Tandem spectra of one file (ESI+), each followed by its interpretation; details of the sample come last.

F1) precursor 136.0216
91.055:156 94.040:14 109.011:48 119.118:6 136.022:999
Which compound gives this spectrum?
The ion is C7H6NS+. Retention time: 1.1 min.

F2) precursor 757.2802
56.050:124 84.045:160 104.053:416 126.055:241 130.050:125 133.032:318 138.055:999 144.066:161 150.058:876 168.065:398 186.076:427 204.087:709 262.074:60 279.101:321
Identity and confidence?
Low-mass fragments fit 168.065 C8H10NO3+, 144.066 C6H10NO3+, 138.055 C7H8NO2+, 130.050 C5H8NO3+, 126.055 C6H8NO2+, 84.045 C4H6NO+. Possible markers: 84.045 (glutamate or glutamine fragment). Retention time: 1.1 min.

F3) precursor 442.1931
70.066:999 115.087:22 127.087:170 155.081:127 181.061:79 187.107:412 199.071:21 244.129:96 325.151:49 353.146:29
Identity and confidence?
Ion C18H28N5O8+, likely [M+H]+ of C18H27N5O8; structure open. Confidence 0.84. Retention time: 1.2 min.
Possible structures for C18H27N5O8 [M+H]+ (probability): 0.18 CC(NC(=O)C1CCCN1C(=O)CNC(=O)C(CO)NC(=O)C1CCC(=O)N1)C(=O)O (in silico); 0.82 not listed
Assigned peaks: 325.151 C14H21N4O5+; 244.129 C10H18N3O4+; 187.107 C8H15N2O3+; 181.061 C8H9N2O3+; 155.081 C7H11N2O2+; 127.087 C6H11N2O+; 70.066 C4H8N+

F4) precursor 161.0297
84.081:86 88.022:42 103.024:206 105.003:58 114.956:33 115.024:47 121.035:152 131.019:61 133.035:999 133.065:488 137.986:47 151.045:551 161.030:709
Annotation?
Likely magnesium adduct ion: MgC4H9O5+. This scan alone may not settle the call. Confidence 0.92. Retention time: 1.1 min.

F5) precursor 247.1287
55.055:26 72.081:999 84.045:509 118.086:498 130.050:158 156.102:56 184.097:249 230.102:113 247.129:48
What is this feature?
Likely gamma-glutamylvaline, CC(C)C(NC(=O)CCC(N)C(=O)O)C(=O)O (C10H18N2O5, [M+H]+). Confidence 0.71. Retention time: 1.2 min.
Possible structures for C10H18N2O5 [M+H]+ (probability): 0.71 gamma-glutamylvaline, CC(C)C(NC(=O)CCC(N)C(=O)O)C(=O)O; 0.04 2-amino-5-[[(1S)-1-carboxybutyl]amino]-5-oxopentanoic acid, CCCC(NC(=O)CCC(N)C(=O)O)C(=O)O; 0.25 not listed
Assigned peaks: 247.129 C10H19N2O5+ precursor; 230.102 C10H16NO5+ loss of NH3; 184.097 C9H14NO3+ loss of CH5NO2; 156.102 C8H14NO2+ loss of C2H5NO3; 130.050 C5H8NO3+; 118.086 C5H12NO2+; 84.045 C4H6NO+; 72.081 C4H10N+ valine immonium

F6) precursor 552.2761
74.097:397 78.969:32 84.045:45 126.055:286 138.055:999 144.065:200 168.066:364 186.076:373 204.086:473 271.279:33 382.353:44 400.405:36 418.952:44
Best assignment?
Low-mass fragments fit 168.066 C8H10NO3+, 144.065 C6H10NO3+, 138.055 C7H8NO2+, 126.055 C6H8NO2+, 74.097 C4H12N+. Retention time: 1.1 min.

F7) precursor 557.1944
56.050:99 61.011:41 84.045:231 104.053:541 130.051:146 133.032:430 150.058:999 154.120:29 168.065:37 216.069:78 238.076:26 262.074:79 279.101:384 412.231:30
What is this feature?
Tentatively gamma-Glutamylmethionine, CSCCC(NC(=O)CCC(N)C(=O)O)C(=O)O (C10H18N2O5S, [2M+H]+). Likely class: Carboxylic acids and derivatives. This ion alone may not settle the call. Confidence 0.53. Retention time: 1.1 min.
Assigned peaks: 216.069 C9H14NO3S+; 150.058 C5H12NO2S+; 133.032 C5H9O2S+; 130.051 C5H8NO3+; 104.053 C4H10NS+; 84.045 C4H6NO+; 61.011 C2H5S+; 56.050 C3H6N+

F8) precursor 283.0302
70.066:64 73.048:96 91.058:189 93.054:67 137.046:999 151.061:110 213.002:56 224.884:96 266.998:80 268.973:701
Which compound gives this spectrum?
Likely inorganic or metal-containing ion. This scan alone may not settle the call. Confidence 0.78. Retention time: 1.2 min.

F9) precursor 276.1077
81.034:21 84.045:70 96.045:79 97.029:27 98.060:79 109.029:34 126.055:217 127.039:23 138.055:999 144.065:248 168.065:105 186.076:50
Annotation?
Likely N-Acetylmuramic Acid, CC(=O)NC1C(O)OC(CO)C(O)C1OC(C)C(=O)O (C11H19NO8, [M+H-H2O]+). Confidence 0.77. Retention time: 1.1 min.
Possible structures (probability): 0.77 N-Acetylmuramic Acid, CC(=O)NC1C(O)OC(CO)C(O)C1OC(C)C(=O)O as [M+H-H2O]+; 0.13 CC(O)=NC1C2OCC(O2)C(O)C1OC(C)C(=O)O as [M+H]+; 0.10 not listed
Assigned peaks: 186.076 C8H12NO4+ loss of C3H6O3; 168.065 C8H10NO3+; 144.065 C6H10NO3+; 138.055 C7H8NO2+; 126.055 C6H8NO2+; 98.060 C5H8NO+; 96.045 C5H6NO+; 84.045 C4H6NO+

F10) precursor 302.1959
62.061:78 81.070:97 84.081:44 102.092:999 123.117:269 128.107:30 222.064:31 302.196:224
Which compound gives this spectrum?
Tentatively CC1(C)CC(OC(=O)CCC(=O)O)CC(C)(C)N1CCO (C15H27NO5, [M+H]+). Confidence 0.51. Retention time: 1.2 min.
Possible structures for C15H27NO5 [M+H]+ (probability): 0.51 CC1(C)CC(OC(=O)CCC(=O)O)CC(C)(C)N1CCO; 0.05 CC1(C)CC(O)CC(C)(C)N1CCOC(=O)CCC(=O)O; 0.04 CCON1C(C)(C)CC(OC(=O)CCC(=O)O)CC1(C)C; 0.03 CC(O)N1C(C)(C)CC(OC(=O)CCC(=O)O)CC1(C)C; 0.37 not listed
Assigned peaks: 302.196 C15H28NO5+ precursor; 123.117 C9H15+; 102.092 C5H12NO+; 84.081 C5H10N+; 81.070 C6H9+; 62.061 C2H8NO+

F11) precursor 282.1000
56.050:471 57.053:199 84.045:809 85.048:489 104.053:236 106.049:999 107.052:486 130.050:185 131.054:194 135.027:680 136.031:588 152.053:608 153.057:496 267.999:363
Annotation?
Neutral losses: C5H7NO3 to 153.057. Low-mass fragments fit 130.050 C5H8NO3+, 84.045 C4H6NO+. Possible markers: 84.045 (glutamate or glutamine fragment). Retention time: 1.1 min.

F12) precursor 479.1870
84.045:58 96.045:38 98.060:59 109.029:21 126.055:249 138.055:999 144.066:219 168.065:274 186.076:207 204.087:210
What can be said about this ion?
[M+H-H2O]+ of C19H32N2O13; probably (NAG)(NAM)-None, CC(=O)NC1C(OC2C(CO)OC(O)C(NC(C)=O)C2OC(C)C(=O)O)OC(CO)C(O)C1O or a near isomer. Likely class: Organooxygen compounds. Confidence 0.82. Retention time: 1.1 min.
Possible structures (probability): 0.48 (NAG)(NAM)-None, CC(=O)NC1C(OC2C(CO)OC(O)C(NC(C)=O)C2OC(C)C(=O)O)OC(CO)C(O)C1O as [M+H-H2O]+; 0.07 (NAG)(anNAM)-None, CC(=O)NC1C(OC2C3COC(O3)C(NC(C)=O)C2OC(C)C(=O)O)OC(CO)C(O)C1O as [M+H]+; 0.07 beta-MurNAc-(1->4)-GlcpNAc, CC(=O)NC1C(O)OC(CO)C(OC2OC(CO)C(O)C(OC(C)C(=O)O)C2NC(C)=O)C1O as [M+H-H2O]+; 0.03 CC(=O)NC1C(OC(=O)C(C)OC2C(O)C(CO)OC(O)C2NC(C)=O)OC(CO)C(O)C1O as [M+H-H2O]+; 0.35 not listed
Assigned peaks: 204.087 C8H14NO5+; 186.076 C8H12NO4+; 168.065 C8H10NO3+; 144.066 C6H10NO3+; 138.055 C7H8NO2+; 126.055 C6H8NO2+; 98.060 C5H8NO+; 84.045 C4H6NO+

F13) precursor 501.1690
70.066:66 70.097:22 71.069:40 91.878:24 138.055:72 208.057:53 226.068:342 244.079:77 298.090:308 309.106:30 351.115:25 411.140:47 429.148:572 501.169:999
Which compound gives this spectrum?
[M+Na]+ of C19H30N2O12; probably (NAG)(anNAM)-None, CC(=O)NC1C(OC2C3COC(O3)C(NC(C)=O)C2OC(C)C(=O)O)OC(CO)C(O)C1O or a near isomer. Confidence 0.72. Retention time: 1.1 min.
Possible structures for C19H30N2O12 [M+Na]+ (probability): 0.38 (NAG)(anNAM)-None, CC(=O)NC1C(OC2C3COC(O3)C(NC(C)=O)C2OC(C)C(=O)O)OC(CO)C(O)C1O; 0.62 not listed
Assigned peaks: 501.169 C19H30N2NaO12+ precursor; 429.148 C16H26N2NaO10+ loss of C3H4O2; 411.140 C18H23N2O9+ loss of CH7NaO3; 309.106 C12H18N2NaO6+; 298.090 C11H17NNaO7+; 244.079 C8H15NNaO6+; 226.068 C8H13NNaO5+; 208.057 C8H11NNaO4+; 138.055 C7H8NO2+; 70.066 C4H8N+

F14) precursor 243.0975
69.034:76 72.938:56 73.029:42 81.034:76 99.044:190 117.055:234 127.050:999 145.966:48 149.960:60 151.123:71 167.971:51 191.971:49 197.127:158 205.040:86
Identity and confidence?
Likely Thymidine, Cc1cn(C2CC(O)C(CO)O2)c(=O)[nH]c1=O (C10H14N2O5, [M+H]+). Confidence 0.83. Retention time: 1.2 min.
Possible structures for C10H14N2O5 [M+H]+ (probability): 0.83 Thymidine, Cc1cn(C2CC(O)C(CO)O2)c(=O)[nH]c1=O; 0.04 CC=C1C(=O)NC(=O)N1C1CC(O)C(CO)O1; 0.13 not listed
Assigned peaks: 127.050 C5H7N2O2+; 117.055 C5H9O3+; 99.044 C5H7O2+; 81.034 C5H5O+; 73.029 C3H5O2+; 69.034 C4H5O+

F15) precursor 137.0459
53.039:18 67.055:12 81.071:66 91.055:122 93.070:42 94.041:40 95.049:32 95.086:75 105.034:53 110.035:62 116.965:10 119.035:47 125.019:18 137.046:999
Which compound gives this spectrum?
Ion C5H5N4O+, likely [M+H]+ of C5H4N4O; structure open. Retention time: 1.1 min.

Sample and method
Species: Synechococcus elongatus
Instrument: Q Exactive HF
Preparation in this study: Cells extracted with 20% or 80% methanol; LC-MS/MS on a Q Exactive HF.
Sample: strain: PCC 7942; genotype: wild type; extract: 20% methanol
Project: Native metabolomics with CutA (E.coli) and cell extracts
